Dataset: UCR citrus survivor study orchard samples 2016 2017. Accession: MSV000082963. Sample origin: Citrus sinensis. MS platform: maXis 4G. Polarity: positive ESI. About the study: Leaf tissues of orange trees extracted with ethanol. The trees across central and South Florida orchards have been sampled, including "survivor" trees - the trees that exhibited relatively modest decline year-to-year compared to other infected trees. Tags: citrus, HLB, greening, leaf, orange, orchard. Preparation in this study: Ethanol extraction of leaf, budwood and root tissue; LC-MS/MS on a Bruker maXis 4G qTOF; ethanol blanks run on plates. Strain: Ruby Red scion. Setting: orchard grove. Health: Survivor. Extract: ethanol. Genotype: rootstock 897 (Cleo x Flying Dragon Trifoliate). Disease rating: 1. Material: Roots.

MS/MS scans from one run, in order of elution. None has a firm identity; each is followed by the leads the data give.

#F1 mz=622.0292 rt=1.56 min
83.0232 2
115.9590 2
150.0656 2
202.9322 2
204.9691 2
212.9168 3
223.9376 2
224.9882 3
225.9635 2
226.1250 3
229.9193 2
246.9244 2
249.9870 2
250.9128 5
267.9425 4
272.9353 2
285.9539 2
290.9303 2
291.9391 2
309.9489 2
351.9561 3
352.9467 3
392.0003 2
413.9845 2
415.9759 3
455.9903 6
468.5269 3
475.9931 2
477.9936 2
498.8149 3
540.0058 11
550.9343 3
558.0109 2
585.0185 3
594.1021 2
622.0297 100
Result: Losses from the precursor: CH2O2 + H2O to 558.0109. Fragments with one fitting formula: 83.0232 C3H3N2O+.

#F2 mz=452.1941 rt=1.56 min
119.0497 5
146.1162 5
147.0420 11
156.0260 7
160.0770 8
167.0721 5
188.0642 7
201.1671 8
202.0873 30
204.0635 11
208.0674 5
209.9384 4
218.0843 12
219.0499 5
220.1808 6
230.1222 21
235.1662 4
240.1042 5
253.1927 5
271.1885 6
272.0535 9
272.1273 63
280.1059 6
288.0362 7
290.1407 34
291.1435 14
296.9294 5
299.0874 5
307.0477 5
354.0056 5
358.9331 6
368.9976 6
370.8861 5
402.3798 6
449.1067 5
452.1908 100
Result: Likely formula C22H29NO9 ([M+H]+, ion C22H30NO9+). A better scan would help confirm this.
Peak assignments: 119.0497 = C8H7O+; 146.1162 = C7H16NO2+; 202.0873 = C12H12NO2+; 204.0635 = C11H10NO3+; 219.0499 = C8H11O7+; 253.1927 = C19H25+; 272.1273 = C16H18NO3+; 288.0362 = C10H10NO9+; 290.1407 = C16H20NO4+; 452.1908 = C22H30NO9+ precursor

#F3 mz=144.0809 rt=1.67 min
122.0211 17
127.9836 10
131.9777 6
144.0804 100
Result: Best ion formula, uncertain: C10H10N+.

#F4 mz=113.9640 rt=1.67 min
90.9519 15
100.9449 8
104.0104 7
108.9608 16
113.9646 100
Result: Likely iron adduct ion: FeC2H4NO+. A better scan would help confirm this.

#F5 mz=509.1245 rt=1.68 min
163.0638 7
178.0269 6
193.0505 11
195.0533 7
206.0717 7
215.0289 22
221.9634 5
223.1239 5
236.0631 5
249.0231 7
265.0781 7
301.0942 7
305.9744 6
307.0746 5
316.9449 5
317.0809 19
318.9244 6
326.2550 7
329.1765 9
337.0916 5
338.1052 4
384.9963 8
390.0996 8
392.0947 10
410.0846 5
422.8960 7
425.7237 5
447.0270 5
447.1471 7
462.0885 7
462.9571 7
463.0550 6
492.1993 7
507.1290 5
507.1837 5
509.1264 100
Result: Best ion formula, uncertain: C21H26NaO13+. A better scan would help confirm this.

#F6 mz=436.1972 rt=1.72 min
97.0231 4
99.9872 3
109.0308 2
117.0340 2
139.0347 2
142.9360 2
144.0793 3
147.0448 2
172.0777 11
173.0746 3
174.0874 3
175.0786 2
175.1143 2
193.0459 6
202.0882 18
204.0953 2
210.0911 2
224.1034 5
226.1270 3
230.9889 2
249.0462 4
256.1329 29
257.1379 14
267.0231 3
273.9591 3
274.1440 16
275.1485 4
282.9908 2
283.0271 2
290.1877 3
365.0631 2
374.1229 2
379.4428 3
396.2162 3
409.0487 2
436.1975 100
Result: Best ion formula, uncertain: C22H30NO8+.
Peak assignments: 117.0340 = C8H5O+; 144.0793 = C10H10N+; 147.0448 = C9H7O2+; 210.0911 = C14H12NO+; 226.1270 = C8H20NO6+; 256.1329 = C16H18NO2+; 274.1440 = C16H20NO3+; 374.1229 = C19H20NO7+ (C3H10O lost); 436.1975 = C22H30NO8+ precursor

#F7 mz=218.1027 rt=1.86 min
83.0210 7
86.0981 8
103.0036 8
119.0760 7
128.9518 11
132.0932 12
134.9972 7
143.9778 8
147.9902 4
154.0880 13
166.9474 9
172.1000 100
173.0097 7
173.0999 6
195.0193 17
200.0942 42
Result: Best ion formula, uncertain: C9H16NO5+.

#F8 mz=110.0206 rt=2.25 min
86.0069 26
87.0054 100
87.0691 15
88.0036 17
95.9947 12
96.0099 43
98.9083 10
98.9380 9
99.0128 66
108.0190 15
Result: Likely magnesium adduct ion: MgC2H4N3O+. A better scan would help confirm this.

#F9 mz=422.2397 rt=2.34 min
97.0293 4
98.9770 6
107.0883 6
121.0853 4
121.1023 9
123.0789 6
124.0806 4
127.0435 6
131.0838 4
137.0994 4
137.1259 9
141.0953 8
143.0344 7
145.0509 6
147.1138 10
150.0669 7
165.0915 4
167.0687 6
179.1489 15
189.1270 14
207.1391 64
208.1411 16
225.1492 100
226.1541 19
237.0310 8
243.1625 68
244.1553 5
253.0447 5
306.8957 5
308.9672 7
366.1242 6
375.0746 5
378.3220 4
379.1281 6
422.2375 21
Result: Composition C19H36NO9+; not identified further. A better scan would help confirm this.
Peak assignments: 97.0293 = C5H5O2+; 121.0853 = C5H13O3+; 121.1023 = C9H13+; 123.0789 = C8H11O+; 143.0344 = C6H7O4+; 165.0915 = C10H13O2+; 167.0687 = C9H11O3+; 189.1270 = C13H17O+; 207.1391 = C13H19O2+; 225.1492 = C13H21O3+; 244.1553 = C12H22NO4+; 422.2375 = C19H36NO9+ precursor

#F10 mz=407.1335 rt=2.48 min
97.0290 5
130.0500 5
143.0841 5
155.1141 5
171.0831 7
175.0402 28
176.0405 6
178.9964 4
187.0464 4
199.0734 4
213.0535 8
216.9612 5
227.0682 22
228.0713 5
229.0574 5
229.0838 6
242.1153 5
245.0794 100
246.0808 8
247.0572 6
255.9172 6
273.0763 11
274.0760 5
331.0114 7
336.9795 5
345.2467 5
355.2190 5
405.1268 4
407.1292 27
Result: Likely formula C20H22O9 ([M+H]+, ion C20H23O9+). Class: Coumarins and derivatives.
Peak assignments: 97.0290 = C5H5O2+; 143.0841 = C11H11+; 175.0402 = C10H7O3+; 199.0734 = C13H11O2+; 213.0535 = C13H9O3+; 227.0682 = C14H11O3+; 229.0838 = C14H13O3+; 245.0794 = C14H13O4+; 273.0763 = C15H13O5+

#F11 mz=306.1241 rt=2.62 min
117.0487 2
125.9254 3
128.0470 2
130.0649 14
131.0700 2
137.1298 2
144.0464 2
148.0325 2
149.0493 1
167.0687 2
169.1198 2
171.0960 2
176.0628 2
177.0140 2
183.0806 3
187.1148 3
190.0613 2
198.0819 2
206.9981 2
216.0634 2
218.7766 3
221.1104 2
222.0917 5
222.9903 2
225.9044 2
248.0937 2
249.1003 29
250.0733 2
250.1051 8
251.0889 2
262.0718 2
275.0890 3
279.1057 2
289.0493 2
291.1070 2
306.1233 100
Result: Likely formula C18H15N3O2 ([M+H]+, ion C18H16N3O2+). A better scan would help confirm this.
Peak assignments: 130.0649 = C9H8N+; 183.0806 = C13H11O+; 190.0613 = C9H8N3O2+; 222.0917 = C15H12NO+ (C3H4N2O lost); 249.1003 = C16H13N2O+ (C2H3NO lost); 306.1233 = C18H16N3O2+ precursor

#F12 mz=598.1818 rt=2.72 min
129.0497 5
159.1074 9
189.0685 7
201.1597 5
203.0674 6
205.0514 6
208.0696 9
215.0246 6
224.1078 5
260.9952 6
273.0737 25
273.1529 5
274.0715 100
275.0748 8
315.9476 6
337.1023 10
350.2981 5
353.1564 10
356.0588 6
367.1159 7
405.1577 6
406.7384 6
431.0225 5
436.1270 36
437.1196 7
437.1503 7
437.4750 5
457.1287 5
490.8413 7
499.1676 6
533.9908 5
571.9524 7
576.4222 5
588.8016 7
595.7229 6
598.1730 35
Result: Best ion formula, uncertain: C26H32NO15+. A better scan would help confirm this.
Peak assignments: 189.0685 = C15H9+; 224.1078 = C15H14NO+; 273.0737 = C15H13O5+; 274.0715 = C14H12NO5+; 353.1564 = C18H25O7+; 356.0588 = C14H14NO10+; 367.1159 = C21H19O6+; 437.1196 = C24H21O8+; 598.1730 = C26H32NO15+ precursor

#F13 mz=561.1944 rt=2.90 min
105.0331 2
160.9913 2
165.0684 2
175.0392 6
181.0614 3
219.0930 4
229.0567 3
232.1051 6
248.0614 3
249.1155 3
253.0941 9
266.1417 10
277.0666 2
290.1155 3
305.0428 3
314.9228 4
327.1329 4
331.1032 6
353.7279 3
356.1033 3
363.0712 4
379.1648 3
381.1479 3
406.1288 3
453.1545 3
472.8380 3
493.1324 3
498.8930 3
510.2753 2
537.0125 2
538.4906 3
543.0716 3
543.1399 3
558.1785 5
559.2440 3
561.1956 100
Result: Best ion formula, uncertain: C26H34NaO12+. A better scan would help confirm this.

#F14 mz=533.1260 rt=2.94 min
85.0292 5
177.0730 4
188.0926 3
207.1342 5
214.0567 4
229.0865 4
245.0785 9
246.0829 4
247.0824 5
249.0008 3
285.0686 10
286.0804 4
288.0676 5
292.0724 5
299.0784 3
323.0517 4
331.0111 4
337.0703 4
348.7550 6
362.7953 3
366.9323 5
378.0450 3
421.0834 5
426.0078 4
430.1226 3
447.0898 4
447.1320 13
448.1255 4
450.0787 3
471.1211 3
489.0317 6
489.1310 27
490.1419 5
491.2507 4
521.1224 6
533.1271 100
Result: Best ion formula, uncertain: C23H26NaO13+. A better scan would help confirm this.

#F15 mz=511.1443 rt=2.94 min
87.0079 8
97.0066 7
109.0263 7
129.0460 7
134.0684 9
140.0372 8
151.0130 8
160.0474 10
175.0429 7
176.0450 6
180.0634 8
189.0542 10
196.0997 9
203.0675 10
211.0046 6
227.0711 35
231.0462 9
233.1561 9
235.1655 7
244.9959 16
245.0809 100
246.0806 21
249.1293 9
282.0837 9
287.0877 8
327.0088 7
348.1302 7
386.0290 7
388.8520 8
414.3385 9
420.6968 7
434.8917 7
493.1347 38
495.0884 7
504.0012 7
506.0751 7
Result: Composition C23H27O13+; not identified further. A better scan would help confirm this.
Peak assignments: 87.0079 = C3H3O3+; 189.0542 = C11H9O3+; 227.0711 = C14H11O3+; 245.0809 = C14H13O4+; 493.1347 = C23H25O12+ (H2O lost)

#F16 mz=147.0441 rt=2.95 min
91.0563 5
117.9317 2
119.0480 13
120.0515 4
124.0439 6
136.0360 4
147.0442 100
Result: Best ion formula, uncertain: C9H7O2+.
